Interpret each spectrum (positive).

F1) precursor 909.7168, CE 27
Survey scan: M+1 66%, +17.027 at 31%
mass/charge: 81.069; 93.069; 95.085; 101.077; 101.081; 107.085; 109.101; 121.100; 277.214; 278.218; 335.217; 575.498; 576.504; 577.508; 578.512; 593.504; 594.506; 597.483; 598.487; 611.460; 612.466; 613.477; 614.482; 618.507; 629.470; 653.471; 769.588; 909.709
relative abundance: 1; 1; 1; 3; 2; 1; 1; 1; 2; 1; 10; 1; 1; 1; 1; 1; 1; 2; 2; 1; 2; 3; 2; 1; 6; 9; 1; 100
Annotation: Ion formula probably C55H98NaO8+. Eluted at 13.0 min.
Annotated peaks: 909.709 = C55H98NaO8+ (precursor); 769.588 = C46H82NaO7+ loss of C9H16O; 653.471 = C39H66NaO6+; 629.470 = C37H66NaO6+; 614.482 = C37H67NaO5+•; 612.466 = C37H65NaO5+•; 611.460 = C37H64NaO5+; 575.498 = C35H68NaO4+; 335.217 = C18H32NaO4+; 277.214 = C18H29O2+; 121.100 = C9H13+; 109.101 = C8H13+; 107.085 = C8H11+; 95.085 = C7H11+; 93.069 = C7H9+; 81.069 = C6H9+

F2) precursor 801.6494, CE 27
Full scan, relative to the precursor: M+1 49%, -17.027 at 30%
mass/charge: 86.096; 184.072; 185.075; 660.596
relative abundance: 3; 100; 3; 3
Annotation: Ion formula probably C45H90N2O7P+. This ion alone may not settle the call. Confidence 0.85. Eluted at 13.0 min.
Annotated peaks: 184.072 = C5H15NO4P+

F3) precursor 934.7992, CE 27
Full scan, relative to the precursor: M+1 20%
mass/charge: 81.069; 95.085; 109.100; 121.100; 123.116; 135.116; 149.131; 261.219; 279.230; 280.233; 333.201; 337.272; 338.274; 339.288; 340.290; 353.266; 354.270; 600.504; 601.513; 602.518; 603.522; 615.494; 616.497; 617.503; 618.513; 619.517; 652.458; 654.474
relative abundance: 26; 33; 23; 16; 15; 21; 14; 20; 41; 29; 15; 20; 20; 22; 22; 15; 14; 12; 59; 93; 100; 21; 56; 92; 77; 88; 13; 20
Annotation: The ion is C57H106NO8+. The selected precursor is its M+2 isotope peak. Eluted at 13.0 min.

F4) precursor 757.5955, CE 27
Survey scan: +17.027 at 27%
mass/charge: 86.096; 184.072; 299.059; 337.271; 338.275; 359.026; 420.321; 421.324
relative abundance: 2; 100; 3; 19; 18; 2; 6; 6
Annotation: Ion formula probably C43H83NO7P+. The selected precursor is its M+1 isotope peak. Confidence 0.82. Eluted at 13.0 min.

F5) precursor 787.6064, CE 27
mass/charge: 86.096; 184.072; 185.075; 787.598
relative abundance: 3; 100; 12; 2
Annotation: Ion formula probably C44H85NO8P+. The selected precursor is its M+1 isotope peak. Confidence 0.62. Eluted at 13.0 min.

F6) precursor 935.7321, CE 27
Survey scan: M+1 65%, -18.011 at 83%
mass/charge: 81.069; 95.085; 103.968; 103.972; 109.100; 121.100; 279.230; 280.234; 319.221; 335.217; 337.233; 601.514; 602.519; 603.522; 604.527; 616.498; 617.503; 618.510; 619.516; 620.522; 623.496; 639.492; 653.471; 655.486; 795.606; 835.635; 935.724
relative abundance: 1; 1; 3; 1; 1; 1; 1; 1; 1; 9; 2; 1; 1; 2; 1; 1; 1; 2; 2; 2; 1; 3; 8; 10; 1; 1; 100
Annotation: Ion formula probably C57H100NaO8+. Eluted at 13.0 min.
Annotated peaks: 935.724 = C57H100NaO8+ (precursor); 835.635 = C51H88NaO7+ loss of C6H12O; 655.486 = C39H68NaO6+; 653.471 = C39H66NaO6+; 639.492 = C39H68NaO5+; 623.496 = C39H68NaO4+; 337.233 = C18H34NaO4+; 335.217 = C18H32NaO4+; 319.221 = C18H32NaO3+; 279.230 = C18H31O2+; 121.100 = C9H13+; 109.100 = C8H13+; 95.085 = C7H11+; 81.069 = C6H9+

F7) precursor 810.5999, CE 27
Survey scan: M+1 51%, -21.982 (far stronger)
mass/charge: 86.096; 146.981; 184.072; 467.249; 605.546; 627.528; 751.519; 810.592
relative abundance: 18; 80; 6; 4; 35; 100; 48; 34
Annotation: Likely the lipid PC 36:1 (C44H86NO8P, [M+Na]+). This ion alone may not settle the call. Confidence 0.87. Eluted at 13.0 min.
Annotated peaks: 810.592 = C44H86NNaO8P+ (precursor); 751.519 = C41H77NaO8P+ loss of C3H9N; 627.528 = C39H72NaO4+ loss of C5H14NO4P; 146.981 = C2H5NaO4P+; 86.096 = C5H12N+

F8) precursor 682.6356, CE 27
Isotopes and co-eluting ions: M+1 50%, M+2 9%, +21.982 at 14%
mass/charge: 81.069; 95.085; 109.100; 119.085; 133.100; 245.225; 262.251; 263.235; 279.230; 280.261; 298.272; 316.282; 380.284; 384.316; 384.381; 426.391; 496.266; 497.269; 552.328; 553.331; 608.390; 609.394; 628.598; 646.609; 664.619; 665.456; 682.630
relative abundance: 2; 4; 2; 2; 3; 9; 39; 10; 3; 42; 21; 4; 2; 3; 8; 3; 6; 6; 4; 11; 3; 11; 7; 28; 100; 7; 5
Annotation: Ion C42H84NO5+, likely [M+H]+ of C42H83NO5; structure open. Confidence 0.97. Eluted at 13.0 min.
Annotated peaks: 682.630 = C42H84NO5+ (precursor); 664.619 = C42H82NO4+ loss of H2O; 646.609 = C42H80NO3+ loss of 2 H2O; 628.598 = C42H78NO2+ loss of 3 H2O; 384.381 = C24H50NO2+; 316.282 = C18H38NO3+; 298.272 = C18H36NO2+; 280.261 = C18H34NO+; 263.235 = C18H31O+; 262.251 = C18H32N+; 245.225 = C18H29+

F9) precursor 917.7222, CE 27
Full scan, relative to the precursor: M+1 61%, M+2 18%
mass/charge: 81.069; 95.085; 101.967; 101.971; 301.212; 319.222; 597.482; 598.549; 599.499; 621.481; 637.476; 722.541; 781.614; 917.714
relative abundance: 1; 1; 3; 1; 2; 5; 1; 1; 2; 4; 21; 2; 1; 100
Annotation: Ion formula probably C57H98NaO7+. Eluted at 13.0 min.
Annotated peaks: 917.714 = C57H98NaO7+ (precursor); 637.476 = C39H66NaO5+; 621.481 = C39H66NaO4+; 319.222 = C18H32NaO3+; 301.212 = C18H30NaO2+

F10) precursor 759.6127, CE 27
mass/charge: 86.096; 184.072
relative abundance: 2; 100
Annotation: A weak lead: PE O-38:2, C43H84NO7P, [M+H]+. The selected precursor is its M+1 isotope peak. Confidence 0.53. The spectrum may be mixed. Eluted at 13.0 min.

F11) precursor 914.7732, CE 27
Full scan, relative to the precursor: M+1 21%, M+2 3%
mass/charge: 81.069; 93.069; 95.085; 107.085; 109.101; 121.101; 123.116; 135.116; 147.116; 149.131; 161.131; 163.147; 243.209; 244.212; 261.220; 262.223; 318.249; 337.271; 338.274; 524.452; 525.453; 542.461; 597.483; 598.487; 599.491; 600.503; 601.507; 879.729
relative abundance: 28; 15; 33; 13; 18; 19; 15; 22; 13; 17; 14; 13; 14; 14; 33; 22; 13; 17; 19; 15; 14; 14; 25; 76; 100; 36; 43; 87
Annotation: The ion is C57H102NO7+. The selected precursor is its M+2 isotope peak. Confidence 0.91. Eluted at 13.0 min.

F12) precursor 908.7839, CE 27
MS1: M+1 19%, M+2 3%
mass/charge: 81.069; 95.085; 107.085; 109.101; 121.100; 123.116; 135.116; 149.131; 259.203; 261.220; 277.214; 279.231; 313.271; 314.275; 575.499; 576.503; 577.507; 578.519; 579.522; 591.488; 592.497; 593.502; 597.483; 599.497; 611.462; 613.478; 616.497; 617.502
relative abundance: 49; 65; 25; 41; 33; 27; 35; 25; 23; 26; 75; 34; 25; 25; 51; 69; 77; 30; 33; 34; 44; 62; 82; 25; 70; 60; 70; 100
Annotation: Ion formula probably C55H104NO8+. The selected precursor is its M+2 isotope peak. Eluted at 13.0 min.

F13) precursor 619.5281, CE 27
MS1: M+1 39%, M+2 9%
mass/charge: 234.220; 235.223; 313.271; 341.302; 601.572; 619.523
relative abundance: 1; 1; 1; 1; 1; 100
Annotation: The ion is C37H72NaO5+. This ion alone may not settle the call. Eluted at 13.0 min.

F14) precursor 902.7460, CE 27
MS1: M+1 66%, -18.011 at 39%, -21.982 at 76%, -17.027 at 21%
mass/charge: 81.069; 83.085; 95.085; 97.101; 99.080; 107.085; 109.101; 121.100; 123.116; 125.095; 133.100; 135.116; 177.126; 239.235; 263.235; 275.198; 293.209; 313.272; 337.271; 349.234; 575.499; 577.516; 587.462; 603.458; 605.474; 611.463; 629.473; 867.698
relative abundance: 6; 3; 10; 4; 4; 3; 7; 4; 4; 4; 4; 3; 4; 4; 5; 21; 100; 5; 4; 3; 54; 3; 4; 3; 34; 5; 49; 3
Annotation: Ion formula probably C55H100NO8+. Eluted at 13.1 min.
Annotated peaks: 629.473 = C39H65O6+; 605.474 = C37H65O6+; 575.499 = C37H67O4+; 313.272 = C19H37O3+; 293.209 = C18H29O3+; 275.198 = C18H27O2+; 263.235 = C18H31O+; 109.101 = C8H13+; 99.080 = C6H11O+; 97.101 = C7H13+; 95.085 = C7H11+; 81.069 = C6H9+

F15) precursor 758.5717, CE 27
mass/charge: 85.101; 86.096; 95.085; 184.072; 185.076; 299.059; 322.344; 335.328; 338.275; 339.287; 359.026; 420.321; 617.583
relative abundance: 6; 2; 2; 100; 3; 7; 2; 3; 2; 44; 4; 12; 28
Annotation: Likely the lipid PC 34:2 (C42H80NO8P, [M+H]+). Confidence 0.90. The spectrum may be mixed. Eluted at 13.1 min.
Annotated peaks: 617.583 = C41H77O3+ loss of CH4NO5P; 420.321 = C22H47NO4P+; 339.287 = C21H39O3+; 184.072 = C5H15NO4P+; 85.101 = C6H13+

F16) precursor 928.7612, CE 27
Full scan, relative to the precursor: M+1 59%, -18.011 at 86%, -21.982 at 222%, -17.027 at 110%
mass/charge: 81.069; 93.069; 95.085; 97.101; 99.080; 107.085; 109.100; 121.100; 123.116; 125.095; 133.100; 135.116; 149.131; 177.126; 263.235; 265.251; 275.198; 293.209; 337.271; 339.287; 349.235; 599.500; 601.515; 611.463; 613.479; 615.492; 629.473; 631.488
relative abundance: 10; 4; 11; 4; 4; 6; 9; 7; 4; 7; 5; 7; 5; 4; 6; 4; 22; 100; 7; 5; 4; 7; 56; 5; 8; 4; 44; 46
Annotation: Ion formula probably C57H102NO8+. Eluted at 13.1 min.
Annotated peaks: 631.488 = C39H67O6+; 629.473 = C39H65O6+; 613.479 = C39H65O5+; 611.463 = C39H63O5+; 601.515 = C39H69O4+; 599.500 = C39H67O4+; 349.235 = C21H33O4+; 339.287 = C21H39O3+; 337.271 = C21H37O3+; 293.209 = C18H29O3+; 275.198 = C18H27O2+; 265.251 = C18H33O+; 263.235 = C18H31O+; 149.131 = C11H17+; 135.116 = C10H15+; 133.100 = C10H13+; 125.095 = C8H13O+; 123.116 = C9H15+; 121.100 = C9H13+; 109.100 = C8H13+; 107.085 = C8H11+; 97.101 = C7H13+; 95.085 = C7H11+; 93.069 = C7H9+; 81.069 = C6H9+

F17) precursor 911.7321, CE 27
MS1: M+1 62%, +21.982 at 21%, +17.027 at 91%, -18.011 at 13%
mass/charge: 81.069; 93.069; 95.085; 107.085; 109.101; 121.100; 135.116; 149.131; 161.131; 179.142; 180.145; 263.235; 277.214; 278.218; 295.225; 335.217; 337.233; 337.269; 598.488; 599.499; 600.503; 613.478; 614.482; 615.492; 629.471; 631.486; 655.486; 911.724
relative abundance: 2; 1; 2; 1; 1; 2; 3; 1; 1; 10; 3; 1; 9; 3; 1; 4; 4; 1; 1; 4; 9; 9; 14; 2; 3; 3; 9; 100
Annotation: Ion formula probably C55H100NaO8+. Confidence 0.58. Eluted at 13.1 min.
Annotated peaks: 911.724 = C55H100NaO8+ (precursor); 655.486 = C39H68NaO6+; 631.486 = C37H68NaO6+; 629.471 = C37H66NaO6+; 615.492 = C37H68NaO5+; 337.269 = C19H38NaO3+; 337.233 = C18H34NaO4+; 335.217 = C18H32NaO4+; 295.225 = C18H31O3+; 277.214 = C18H29O2+; 263.235 = C18H31O+; 179.142 = C12H19O+; 161.131 = C12H17+; 149.131 = C11H17+; 135.116 = C10H15+; 121.100 = C9H13+; 109.101 = C8H13+; 107.085 = C8H11+; 95.085 = C7H11+; 93.069 = C7H9+; 81.069 = C6H9+

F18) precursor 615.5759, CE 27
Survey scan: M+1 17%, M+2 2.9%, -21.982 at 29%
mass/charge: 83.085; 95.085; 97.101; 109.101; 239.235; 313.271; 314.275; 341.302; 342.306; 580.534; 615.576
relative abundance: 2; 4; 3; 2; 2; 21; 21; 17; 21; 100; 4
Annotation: The ion is C37H76NO5+. The selected precursor is its M+1 isotope peak. Eluted at 13.1 min.

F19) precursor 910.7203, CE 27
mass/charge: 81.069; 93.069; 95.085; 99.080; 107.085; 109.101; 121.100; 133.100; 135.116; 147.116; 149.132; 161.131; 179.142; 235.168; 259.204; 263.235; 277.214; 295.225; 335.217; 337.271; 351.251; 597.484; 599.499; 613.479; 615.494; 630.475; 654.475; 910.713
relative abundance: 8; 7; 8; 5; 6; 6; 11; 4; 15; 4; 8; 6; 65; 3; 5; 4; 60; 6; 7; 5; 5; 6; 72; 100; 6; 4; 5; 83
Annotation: Ion formula probably C55H98NaO8+. The spectrum may be mixed. Eluted at 13.1 min.

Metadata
Organism or sample type: Helicoverpa armigera
Instrument: Thermo Fusion Tribrid Orbitrap
Sample metadata: treatment: artificial diet (control); material: whole larvae; method: positive mode; medium: artificial diet; time: early response (0.5-6 h); sample source: Early
Dataset: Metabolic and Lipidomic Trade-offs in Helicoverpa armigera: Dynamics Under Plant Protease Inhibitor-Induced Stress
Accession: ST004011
